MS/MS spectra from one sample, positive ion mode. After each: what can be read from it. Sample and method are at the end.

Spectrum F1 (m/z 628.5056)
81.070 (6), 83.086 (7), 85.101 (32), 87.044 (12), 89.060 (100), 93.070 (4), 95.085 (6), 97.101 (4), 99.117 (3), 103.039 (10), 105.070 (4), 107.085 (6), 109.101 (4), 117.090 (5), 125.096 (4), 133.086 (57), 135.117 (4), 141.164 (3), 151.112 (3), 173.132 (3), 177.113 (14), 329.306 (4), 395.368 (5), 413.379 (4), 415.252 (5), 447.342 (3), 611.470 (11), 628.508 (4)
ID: Low-mass fragments fit 133.086 C6H13O3+, 107.085 C8H11+, 103.039 C4H7O3+, 95.085 C7H11+, 89.060 C4H9O2+, 87.044 C4H7O2+, 85.101 C6H13+, 83.086 C6H11+, 81.070 C6H9+. Often a marker: 133.086 (polyethylene glycol unit), 89.060 (polyethylene glycol unit); isomers are possible. No formula scored well. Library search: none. Eluted at 6.8 min.

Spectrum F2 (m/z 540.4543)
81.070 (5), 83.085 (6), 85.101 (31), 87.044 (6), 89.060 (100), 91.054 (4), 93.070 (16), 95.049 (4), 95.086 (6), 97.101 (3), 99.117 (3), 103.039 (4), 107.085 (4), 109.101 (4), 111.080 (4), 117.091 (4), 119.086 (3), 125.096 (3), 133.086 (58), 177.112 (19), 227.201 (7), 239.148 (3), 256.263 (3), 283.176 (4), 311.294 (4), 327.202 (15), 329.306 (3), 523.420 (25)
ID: Low-mass fragments fit 133.086 C6H13O3+, 95.086 C7H11+, 93.070 C7H9+, 89.060 C4H9O2+, 87.044 C4H7O2+, 85.101 C6H13+, 83.085 C6H11+, 81.070 C6H9+. Often a marker: 133.086 (polyethylene glycol unit), 89.060 (polyethylene glycol unit); isomers are possible. No formula scored well. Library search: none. Eluted at 6.8 min.

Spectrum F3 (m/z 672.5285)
79.055 (3), 81.070 (8, C6H9+), 83.049 (3), 83.086 (10, C6H11+), 85.101 (29, C6H13+), 87.044 (13, C4H7O2+), 89.060 (100, C4H9O2+), 91.054 (3), 93.070 (11, C7H9+), 95.049 (6, C6H7O+), 95.085 (6, C7H11+), 97.101 (9, C7H13+), 99.080 (4), 101.096 (5, C6H13O+), 107.085 (6, C8H11+), 109.101 (6, C8H13+), 115.112 (37, C7H15O+), 117.091 (28, C6H13O2+), 121.101 (4), 123.080 (4), 125.096 (8), 133.086 (51, C6H13O3+), 147.118 (3), 151.111 (3), 153.091 (3), 173.154 (35, C10H21O2+), 177.112 (14, C8H17O4+), 655.496 (8, C34H71O11+ (loss of NH3))
ID: C34H74NO11+; most likely C34H70O11 as [M+NH4]+. No structure assigned. This scan alone may not settle the call. Confidence 0.78. Eluted at 6.8 min.

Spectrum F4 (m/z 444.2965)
81.070 (8, C6H9+), 83.086 (3), 85.101 (15, C6H13+), 87.044 (3), 89.060 (100, C4H9O2+), 93.070 (5, C7H9+), 95.086 (15, C7H11+), 96.089 (3), 97.101 (5, C7H13+), 99.117 (3), 105.070 (5, C8H9+), 107.070 (7, C4H11O3+), 107.085 (8, C8H11+), 108.089 (3), 109.101 (7, C8H13+), 119.086 (5, C9H11+), 121.101 (6), 123.117 (6, C9H15+), 133.086 (20, C6H13O3+), 149.133 (3), 150.135 (3), 151.096 (62, C6H15O4+), 161.132 (3), 173.095 (3), 200.953 (2), 205.122 (5, C13H17O2+), 347.315 (54, C20H43O4+ (loss of H3NO3S))
ID: [M+NH4]+ of C20H42O7S; a weak lead is 2-[2-(2-tetradecoxyethoxy)ethoxy]ethyl hydrogen sulfate, CCCCCCCCCCCCCCOCCOCCOCCOS(=O)(=O)O or something close to it. Confidence 0.69. Eluted at 6.8 min.
Candidates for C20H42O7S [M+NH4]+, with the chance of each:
  2-[2-(2-tetradecoxyethoxy)ethoxy]ethyl hydrogen sulfate, CCCCCCCCCCCCCCOCCOCCOCCOS(=O)(=O)O (69%)
  none of these (31%)

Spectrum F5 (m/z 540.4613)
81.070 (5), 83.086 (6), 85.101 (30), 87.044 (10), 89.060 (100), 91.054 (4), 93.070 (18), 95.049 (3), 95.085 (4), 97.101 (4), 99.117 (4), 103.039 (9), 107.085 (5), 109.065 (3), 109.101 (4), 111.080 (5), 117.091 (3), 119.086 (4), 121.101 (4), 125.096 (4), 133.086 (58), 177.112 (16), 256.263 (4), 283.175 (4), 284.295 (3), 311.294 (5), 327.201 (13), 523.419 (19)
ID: Low-mass fragments fit 133.086 C6H13O3+, 103.039 C4H7O3+, 93.070 C7H9+, 89.060 C4H9O2+, 87.044 C4H7O2+, 85.101 C6H13+, 83.086 C6H11+, 81.070 C6H9+. Often a marker: 133.086 (polyethylene glycol unit), 89.060 (polyethylene glycol unit); isomers are possible. No formula scored well. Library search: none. Eluted at 6.8 min.

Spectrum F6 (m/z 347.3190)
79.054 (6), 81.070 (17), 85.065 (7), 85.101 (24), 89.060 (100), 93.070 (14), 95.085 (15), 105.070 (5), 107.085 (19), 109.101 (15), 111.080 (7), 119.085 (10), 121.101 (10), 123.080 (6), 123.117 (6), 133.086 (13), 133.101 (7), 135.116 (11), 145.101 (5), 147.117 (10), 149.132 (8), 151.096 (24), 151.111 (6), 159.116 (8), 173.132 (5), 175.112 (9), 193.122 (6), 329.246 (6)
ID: Low-mass fragments fit 147.117 C11H15+, 145.101 C11H13+, 135.116 C10H15+, 133.101 C10H13+, 133.086 C6H13O3+, 123.117 C9H15+, 119.085 C9H11+, 111.080 C7H11O+, 109.101 C8H13+, 107.085 C8H11+, 105.070 C8H9+, 95.085 C7H11+, 93.070 C7H9+, 89.060 C4H9O2+, 85.101 C6H13+, 85.065 C5H9O+, 81.070 C6H9+, 79.054 C6H7+. Often a marker: 89.060 (polyethylene glycol unit); isomers are possible. No formula scored well. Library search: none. Eluted at 6.8 min.

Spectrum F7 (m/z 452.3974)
83.086 (6, C6H11+), 85.101 (31, C6H13+), 87.044 (5, C4H7O2+), 89.060 (100), 99.117 (3), 103.039 (12, C4H7O3+), 103.075 (3), 113.132 (2), 121.086 (4), 131.070 (3), 133.086 (53), 177.112 (9), 195.123 (4), 207.123 (2), 235.116 (2), 239.149 (34, C10H23O6+), 253.128 (3), 435.367 (35, C24H51O6+ (loss of NH3)), 446.024 (2)
ID: [M+NH4]+ of C24H50O6; probably CCCCCCCCCCCCCCOCCOCCOCCOCCOCCO or a near isomer. Confidence 0.72. Eluted at 6.8 min.
Candidates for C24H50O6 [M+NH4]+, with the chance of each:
  CCCCCCCCCCCCCCOCCOCCOCCOCCOCCO (72%)
  none of these (28%)

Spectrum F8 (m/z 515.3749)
81.070 (3, C6H9+), 93.070 (3, C7H9+), 95.085 (5, C7H11+), 97.065 (2, C6H9O+), 97.101 (1, C7H13+), 105.070 (2, C8H9+), 107.085 (4, C8H11+), 109.065 (2, C7H9O+), 109.101 (2, C8H13+), 119.085 (1, C9H11+), 121.101 (3), 123.080 (2), 123.117 (1, C9H15+), 125.096 (1), 135.117 (2, C10H15+), 142.939 (3), 149.023 (3, C8H5O3+), 149.097 (2, C10H13O+), 195.099 (2), 279.158 (1, C16H23O4+), 289.131 (1), 331.224 (3), 399.287 (16, C26H39O3+), 441.294 (2), 457.329 (4), 479.336 (4), 487.232 (1), 515.376 (100, C32H51O5+ precursor)
ID: Tentative composition C32H51O5+. This scan alone may not settle the call. Confidence 0.77. Eluted at 6.8 min.
Candidates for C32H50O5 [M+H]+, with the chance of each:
  Alisol B 23-acetate, CC(=O)OC(CC(C)C1=C2CC(O)C3C4(C)CCC(=O)C(C)(C)C4CCC3(C)C2(C)CC1)C1OC1(C)C (26%)
  Astraeusin G, CC(=O)OC(CC=C(C)C(=O)O)C(C)C1CCC2(C)C3=C(CCC12C)C1(C)CCC(O)C(C)(C)C1CC3 (4%)
  none of these (70%)

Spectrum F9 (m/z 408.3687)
81.070 (3), 83.086 (3), 85.101 (25, C6H13+), 87.044 (3), 89.060 (100), 97.101 (3), 99.117 (2), 107.070 (7, C4H11O3+), 111.117 (3), 133.086 (39), 142.938 (8), 151.097 (7, C6H15O4+), 177.112 (8), 195.123 (34, C8H19O5+), 285.277 (2), 367.189 (17), 391.342 (34, C22H47O5+ (loss of NH3))
ID: [M+NH4]+ of C22H46O5; a weak lead is 2-[2-[2-(2-tetradecoxyethoxy)ethoxy]ethoxy]ethanol, CCCCCCCCCCCCCCOCCOCCOCCOCCO or something close to it. Likely class: Organooxygen compounds. Confidence 0.68. Eluted at 6.9 min.
Candidates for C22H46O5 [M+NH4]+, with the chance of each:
  2-[2-[2-(2-tetradecoxyethoxy)ethoxy]ethoxy]ethanol, CCCCCCCCCCCCCCOCCOCCOCCOCCO (68%)
  none of these (32%)

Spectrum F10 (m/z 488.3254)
83.086 (4, C6H11+), 85.101 (16, C6H13+), 87.044 (2), 89.060 (100, C4H9O2+), 93.070 (3), 97.101 (3), 107.070 (6, C4H11O3+), 109.101 (2), 111.117 (3), 121.101 (2), 133.086 (44, C6H13O3+), 151.096 (5, C6H15O4+), 161.134 (2), 177.112 (11, C8H17O4+), 195.123 (36, C8H19O5+), 263.047 (8), 264.050 (6), 285.279 (4, C18H37O2+), 319.109 (6), 320.113 (12), 375.171 (6), 376.175 (14), 391.342 (94, C22H47O5+ (loss of H3NO3S)), 432.238 (3), 470.332 (3)
ID: [M+NH4]+ of C22H46O8S; probably CCCCCCCCCCCCCCOCCOCCOCCOCCOS(=O)(=O)O or a near isomer. Likely class: Organic sulfuric acids and derivatives. Confidence 0.73. Eluted at 6.9 min.
Candidates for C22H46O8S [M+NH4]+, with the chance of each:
  CCCCCCCCCCCCCCOCCOCCOCCOCCOS(=O)(=O)O (73%)
  none of these (27%)

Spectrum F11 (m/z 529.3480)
81.070 (5, C6H9+), 89.060 (4), 93.070 (4, C7H9+), 95.085 (6, C7H11+), 107.085 (7, C8H11+), 109.101 (6, C8H13+), 119.086 (4, C9H11+), 121.101 (4), 125.096 (7), 135.117 (4, C10H15+), 147.117 (4, C11H15+), 163.112 (3, C11H15O+), 187.111 (5, C13H15O+), 189.127 (4, C13H17O+), 189.164 (8, C14H21+), 191.179 (5, C14H23+), 263.046 (4), 320.112 (5), 329.209 (4), 363.215 (4), 375.172 (4), 376.177 (13), 387.250 (10, C22H36NaO4+), 413.267 (6, C24H38NaO4+), 432.238 (4), 451.321 (6, C30H43O3+ (loss of H7NaO3)), 511.342 (4), 529.348 (100, C30H50NaO6+ precursor)
ID: Tentative composition C30H50NaO6+. This scan alone may not settle the call. Confidence 0.83. Eluted at 6.9 min.

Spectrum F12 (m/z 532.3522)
81.070 (3), 83.086 (5, C6H11+), 85.101 (18, C6H13+), 89.060 (100, C4H9O2+), 95.086 (6, C7H11+), 97.101 (5, C7H13+), 109.101 (3), 119.085 (3), 121.101 (3), 133.086 (51, C6H13O3+), 151.096 (4, C6H15O4+), 159.117 (4), 177.112 (10, C8H17O4+), 189.164 (4, C14H21+), 191.179 (3), 195.123 (3), 203.178 (3), 239.149 (14, C10H23O6+), 263.046 (4), 285.278 (4, C18H37O2+), 319.109 (15), 349.290 (3), 375.172 (32), 409.310 (6), 431.235 (9), 435.367 (66, C24H51O6+ (loss of H3NO3S)), 455.314 (3), 487.295 (6, C22H47O9S+ (loss of C2H7N))
ID: [M+NH4]+ of C24H50O9S; a weak lead is CCCCCCCCCCCCCCOCCOCCOCCOCCOCCOS(=O)(=O)O or something close to it. Confidence 0.70. Eluted at 6.9 min.
Candidates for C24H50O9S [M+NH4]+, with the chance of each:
  CCCCCCCCCCCCCCOCCOCCOCCOCCOCCOS(=O)(=O)O (70%)
  none of these (30%)

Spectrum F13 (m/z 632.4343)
81.070 (4), 85.102 (5, C6H13+), 87.044 (100, C4H7O2+), 89.060 (13, C4H9O2+), 93.070 (4), 95.085 (4, C7H11+), 97.101 (3), 105.070 (3), 107.086 (5, C8H11+), 109.101 (7, C8H13+), 119.085 (3), 121.065 (7, C8H9O+), 121.101 (5), 125.096 (3), 131.070 (3), 133.086 (6, C6H13O3+), 135.081 (3), 135.116 (3), 147.081 (5, C10H11O+), 165.091 (3), 193.120 (3), 247.206 (8, C17H27O+), 283.263 (10, C18H35O2+), 284.264 (3), 291.231 (5, C19H31O2+), 334.169 (3), 627.384 (3), 632.430 (22, C33H62NO10+ precursor)
ID: [M+NH4]+ of C33H58O10; best candidate, uncertain: CCCCCCCCCc1ccc(OCCOCCOCCOCCOCCOCCOCCOCCOC(C)=O)cc1. Confidence 0.61. Eluted at 6.9 min.
Candidates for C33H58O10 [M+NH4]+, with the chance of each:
  CCCCCCCCCc1ccc(OCCOCCOCCOCCOCCOCCOCCOCCOC(C)=O)cc1 (61%)
  CCCCCCCCCc1ccc(OCCOCCOCCOCCOCCOCCOCCOCCOCC=O)cc1 (5%)
  none of these (34%)

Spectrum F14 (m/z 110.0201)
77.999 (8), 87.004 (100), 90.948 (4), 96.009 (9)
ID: Probably not a sample metabolite as such: magnesium adduct ion, MgC2H4N3O+. Confidence 0.92. Eluted at 7.0 min.

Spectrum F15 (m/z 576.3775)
81.070 (6, C6H9+), 83.086 (5, C6H11+), 85.101 (15, C6H13+), 89.060 (100, C4H9O2+), 95.086 (8, C7H11+), 101.060 (7, C5H9O2+), 109.101 (6, C8H13+), 111.044 (8, C6H7O2+), 111.117 (4), 117.091 (5, C6H13O2+), 123.081 (5), 125.096 (5), 126.961 (3), 128.039 (4), 129.055 (5, C6H9O3+), 133.086 (43, C6H13O3+), 177.112 (12, C8H17O4+), 185.081 (8, C9H13O4+), 203.091 (4), 264.162 (5, C12H26NO3S+), 283.175 (11, C12H27O7+), 285.244 (6, C17H33O3+), 331.138 (4), 354.034 (5), 413.288 (20, C23H41O6+), 427.305 (6, C24H43O6+), 479.395 (52, C26H55O7+ (loss of H3NO3S))
ID: C26H58NO10S+; most likely C26H54O10S as [M+NH4]+. No structure assigned. This scan alone may not settle the call. Confidence 0.83. Eluted at 7.0 min.
Candidates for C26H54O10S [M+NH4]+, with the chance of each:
  CCCCCCCCCCCCCCOCCOCCOCCOCCOCCOCCOS(=O)(=O)O (39%)
  none of these (61%)

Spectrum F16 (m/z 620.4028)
81.070 (6, C6H9+), 83.085 (4, C6H11+), 85.101 (17, C6H13+), 89.060 (100, C4H9O2+), 95.085 (6, C7H11+), 109.101 (4, C8H13+), 133.086 (48, C6H13O3+), 167.013 (4), 177.112 (12, C8H17O4+), 221.139 (6, C10H21O5+), 327.200 (9), 329.304 (5, C20H41O3+), 523.420 (38, C28H59O8+ (loss of H3NO3S)), 540.448 (12), 620.402 (9, C28H62NO11S+ precursor)
ID: [M+NH4]+ of C28H58O11S; probably CCCCCCCCCCCCCCOCCOCCOCCOCCOCCOCCOCCOS(=O)(=O)O or a near isomer. Confidence 0.72. Eluted at 7.0 min.
Candidates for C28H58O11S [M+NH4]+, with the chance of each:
  CCCCCCCCCCCCCCOCCOCCOCCOCCOCCOCCOCCOS(=O)(=O)O (72%)
  none of these (28%)

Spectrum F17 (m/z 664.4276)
81.070 (4, C6H9+), 83.086 (3), 85.101 (17, C6H13+), 87.044 (4), 89.060 (100, C4H9O2+), 94.860 (4), 95.086 (6, C7H11+), 97.101 (6, C7H13+), 107.085 (6, C8H11+), 109.065 (4), 109.101 (6, C8H13+), 117.091 (8, C6H13O2+), 125.096 (4), 133.086 (52, C6H13O3+), 177.112 (16, C8H17O4+), 212.881 (4), 220.874 (4), 263.870 (4), 285.281 (8), 329.305 (6, C20H41O3+), 371.229 (5, C16H35O9+), 447.481 (4), 567.445 (36, C30H63O9+ (loss of H3NO3S)), 584.469 (19), 643.024 (4), 664.426 (56, C30H66NO12S+ precursor)
ID: [M+NH4]+ of C30H62O12S; a weak lead is CCCCCCCCCCCCCCOCCOCCOCCOCCOCCOCCOCCOCCOS(=O)(=O)O or something close to it. Confidence 0.69. Eluted at 7.0 min.
Candidates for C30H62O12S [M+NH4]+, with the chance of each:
  CCCCCCCCCCCCCCOCCOCCOCCOCCOCCOCCOCCOCCOS(=O)(=O)O (69%)
  none of these (31%)

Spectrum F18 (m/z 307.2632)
79.054 (11, C6H7+), 81.070 (100, C6H9+), 83.086 (10, C6H11+), 91.054 (5, C7H7+), 93.070 (18, C7H9+), 95.086 (98, C7H11+), 105.070 (6, C8H9+), 107.085 (15, C8H11+), 109.101 (45, C8H13+), 119.086 (7, C9H11+), 121.101 (19), 123.117 (20, C9H15+), 131.086 (10, C10H11+), 133.101 (8, C10H13+), 135.117 (16, C10H15+), 137.132 (11, C10H17+), 145.101 (8, C11H13+), 147.117 (6, C11H15+), 149.096 (6, C10H13O+), 149.133 (10, C11H17+), 151.148 (6, C11H19+), 159.117 (12, C12H15+), 163.148 (7, C12H19+), 173.133 (12), 187.148 (7), 243.210 (14, C18H27+ (loss of C2H8O2)), 261.221 (12, C18H29O+ (loss of C2H6O)), 307.263 (21, C20H35O2+ precursor)
ID: C20H35O2+; most likely C20H34O2 as [M+H]+. No structure assigned. Confidence 0.97. Eluted at 7.0 min.

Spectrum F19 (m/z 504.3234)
95.086 (3), 107.086 (4), 109.101 (3), 112.143 (2), 125.096 (2), 133.101 (3), 135.079 (2), 167.107 (3), 225.790 (2), 263.047 (29, C13H12O4P+), 264.898 (2), 319.109 (60, C17H20O4P+), 375.172 (100, C21H28O4P+), 406.857 (3), 431.235 (32, C25H36O4P+ (loss of C4H11N)), 487.297 (16, C29H44O4P+ (loss of NH3))
ID: [M+NH4]+ of C29H43O4P; best candidate, uncertain: CC(C)(C)c1cc2c(c(C(C)(C)C)c1)OP(=O)(O)Oc1c(cc(C(C)(C)C)cc1C(C)(C)C)C2. Confidence 0.63. Eluted at 7.1 min.
Candidates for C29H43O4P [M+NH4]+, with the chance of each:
  CC(C)(C)c1cc2c(c(C(C)(C)C)c1)OP(=O)(O)Oc1c(cc(C(C)(C)C)cc1C(C)(C)C)C2 (63%)
  none of these (37%)

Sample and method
Source given for the study: Homo sapiens
Instrument: Q Exactive
Preparation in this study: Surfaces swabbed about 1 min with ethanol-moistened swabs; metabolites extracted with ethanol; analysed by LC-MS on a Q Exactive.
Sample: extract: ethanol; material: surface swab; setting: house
Dataset: Homechem LCMS data
MassIVE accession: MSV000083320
